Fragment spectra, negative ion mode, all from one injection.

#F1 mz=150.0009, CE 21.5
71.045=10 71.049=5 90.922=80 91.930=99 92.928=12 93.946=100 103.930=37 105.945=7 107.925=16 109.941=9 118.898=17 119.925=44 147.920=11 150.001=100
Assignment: Likely inorganic or metal-containing ion. The spectrum may be mixed. Retention 532 s.

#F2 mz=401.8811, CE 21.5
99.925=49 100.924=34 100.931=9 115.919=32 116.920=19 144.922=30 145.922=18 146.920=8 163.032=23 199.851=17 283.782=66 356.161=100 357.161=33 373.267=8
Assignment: Likely inorganic or metal-containing ion. The spectrum may be mixed. Retention 395 s.

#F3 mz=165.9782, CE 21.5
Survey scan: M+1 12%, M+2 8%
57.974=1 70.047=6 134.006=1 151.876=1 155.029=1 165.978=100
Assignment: Likely inorganic or metal-containing ion. This scan alone may not settle the call. Retention 494 s.

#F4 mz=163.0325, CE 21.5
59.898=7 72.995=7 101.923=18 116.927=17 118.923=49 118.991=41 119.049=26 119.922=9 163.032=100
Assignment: Likely inorganic or metal-containing ion. Retention 463 s.

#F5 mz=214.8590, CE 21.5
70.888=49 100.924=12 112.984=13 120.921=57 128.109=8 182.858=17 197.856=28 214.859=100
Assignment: Likely inorganic or metal-containing ion. The spectrum may be mixed. Retention 384 s.

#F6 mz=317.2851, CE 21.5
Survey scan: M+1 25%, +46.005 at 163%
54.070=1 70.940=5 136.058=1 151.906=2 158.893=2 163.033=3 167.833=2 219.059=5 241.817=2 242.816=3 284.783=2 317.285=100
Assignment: Tentative composition C22H37O-. Another ion of the same compound would help confirm this. Retention 482 s.

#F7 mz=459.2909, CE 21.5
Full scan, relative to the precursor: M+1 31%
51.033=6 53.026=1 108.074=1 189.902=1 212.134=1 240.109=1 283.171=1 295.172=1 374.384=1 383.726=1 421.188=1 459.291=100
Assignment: Ion formula C31H39O3-; adduct and structure open. This scan alone may not settle the call. Retention 379 s.

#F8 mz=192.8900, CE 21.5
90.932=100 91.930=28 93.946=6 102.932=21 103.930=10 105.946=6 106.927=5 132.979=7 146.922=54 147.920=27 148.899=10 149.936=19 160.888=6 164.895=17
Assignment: Likely inorganic or metal-containing ion. The spectrum may be mixed. Retention 538 s.

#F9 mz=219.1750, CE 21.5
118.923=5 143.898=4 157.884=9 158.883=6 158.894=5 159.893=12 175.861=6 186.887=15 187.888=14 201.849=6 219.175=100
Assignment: Likely inorganic or metal-containing ion. The spectrum may be mixed. Retention 447 s.

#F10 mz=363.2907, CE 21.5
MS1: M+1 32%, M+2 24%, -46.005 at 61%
71.902=6 72.023=8 74.878=7 104.015=7 202.929=9 317.285=100[C22H37O-]
Assignment: Tentative composition C23H39O3-. Retention 476 s.

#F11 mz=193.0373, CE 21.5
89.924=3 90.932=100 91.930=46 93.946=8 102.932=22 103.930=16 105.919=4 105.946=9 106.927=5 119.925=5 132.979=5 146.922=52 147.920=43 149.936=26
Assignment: Likely inorganic or metal-containing ion. The spectrum may be mixed. Retention 451 s.

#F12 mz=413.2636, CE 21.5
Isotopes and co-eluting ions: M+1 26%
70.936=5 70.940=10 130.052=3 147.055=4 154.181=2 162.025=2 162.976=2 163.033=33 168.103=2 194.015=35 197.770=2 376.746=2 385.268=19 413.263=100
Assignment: Neutral losses: CO to 385.268. No confident formula. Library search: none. Retention 423 s.

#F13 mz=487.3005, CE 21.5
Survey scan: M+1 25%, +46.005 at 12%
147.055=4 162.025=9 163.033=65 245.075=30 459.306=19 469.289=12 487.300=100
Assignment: Neutral losses: H2O to 469.289, CO to 459.306. No confident formula. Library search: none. Retention 470 s.

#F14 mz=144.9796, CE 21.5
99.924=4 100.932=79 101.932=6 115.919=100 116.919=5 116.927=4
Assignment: Likely inorganic or metal-containing ion. The spectrum may be mixed. Retention 501 s.

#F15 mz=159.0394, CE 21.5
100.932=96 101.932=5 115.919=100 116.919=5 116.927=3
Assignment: Likely inorganic or metal-containing ion. The spectrum may be mixed. Retention 449 s.

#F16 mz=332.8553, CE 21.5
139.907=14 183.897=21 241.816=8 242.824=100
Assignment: Likely inorganic or metal-containing ion. Retention 533 s.

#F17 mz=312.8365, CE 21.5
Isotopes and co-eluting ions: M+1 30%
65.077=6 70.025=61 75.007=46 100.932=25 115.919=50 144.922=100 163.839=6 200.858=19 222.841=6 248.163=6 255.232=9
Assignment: Likely inorganic or metal-containing ion. Retention 536 s.

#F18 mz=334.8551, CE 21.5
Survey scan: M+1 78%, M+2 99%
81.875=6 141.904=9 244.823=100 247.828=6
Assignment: Likely inorganic or metal-containing ion. Retention 390 s.

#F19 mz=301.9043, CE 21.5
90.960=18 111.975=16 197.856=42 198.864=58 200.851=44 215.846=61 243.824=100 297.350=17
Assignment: Likely inorganic or metal-containing ion. Retention 525 s.

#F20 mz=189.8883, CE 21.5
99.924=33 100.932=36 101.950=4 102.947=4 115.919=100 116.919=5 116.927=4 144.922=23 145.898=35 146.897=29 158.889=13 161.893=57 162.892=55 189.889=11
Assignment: Likely inorganic or metal-containing ion. The spectrum may be mixed. Retention 539 s.

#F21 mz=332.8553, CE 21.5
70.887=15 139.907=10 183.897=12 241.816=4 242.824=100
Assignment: Likely inorganic or metal-containing ion. Retention 554 s.

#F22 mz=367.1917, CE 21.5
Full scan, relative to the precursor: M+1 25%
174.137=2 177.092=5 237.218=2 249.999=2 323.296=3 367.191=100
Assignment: Tentative composition C23H27O4-. Retention 399 s.

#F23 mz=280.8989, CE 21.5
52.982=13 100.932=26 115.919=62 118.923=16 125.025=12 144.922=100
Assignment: Likely inorganic or metal-containing ion. Retention 411 s.

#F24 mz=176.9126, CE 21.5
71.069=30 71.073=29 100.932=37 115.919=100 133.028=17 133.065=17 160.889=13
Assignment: Likely inorganic or metal-containing ion. Retention 420 s.

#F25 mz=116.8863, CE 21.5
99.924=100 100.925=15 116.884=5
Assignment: Likely inorganic or metal-containing ion. This scan alone may not settle the call. The spectrum may be mixed. Retention 455 s.

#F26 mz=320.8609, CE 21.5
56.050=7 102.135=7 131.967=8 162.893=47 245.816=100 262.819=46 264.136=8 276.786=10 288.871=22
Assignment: Likely inorganic or metal-containing ion. Retention 538 s.

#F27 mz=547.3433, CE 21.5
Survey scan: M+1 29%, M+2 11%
64.939=2 108.017=2 149.096=2[C10H13O-] 163.112=6 203.107=20[C13H15O2-] 325.217=41[C22H29O2-] 343.228=45[C22H31O3-] 371.220=2 393.244=4[C26H33O3-] 529.338=3 547.343=100[C35H47O5- precursor]
Assignment: Tentative composition C35H47O5-. Retention 464 s.

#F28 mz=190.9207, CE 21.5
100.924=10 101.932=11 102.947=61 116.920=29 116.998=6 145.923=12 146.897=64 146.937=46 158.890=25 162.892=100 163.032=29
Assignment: Likely inorganic or metal-containing ion. The spectrum may be mixed. Retention 458 s.

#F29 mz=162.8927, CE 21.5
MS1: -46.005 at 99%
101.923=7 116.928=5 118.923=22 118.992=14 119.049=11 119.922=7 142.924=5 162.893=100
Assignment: Likely inorganic or metal-containing ion. This scan alone may not settle the call. Retention 408 s.

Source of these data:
Sample origin: Solanum lycopersicum
MS platform: Thermo Q Exactive Plus Orbitrap
Sample: strain: Moneymaker; treatment: control (no waterlogging); extract: isopropanol/chloroform/methanol lipid extraction; material: roots; method: C30 reversed phase, negative mode; chromatography: Reversed phase; Thermo Accucore C30 (150 x 2.1mm,2.6um)
Data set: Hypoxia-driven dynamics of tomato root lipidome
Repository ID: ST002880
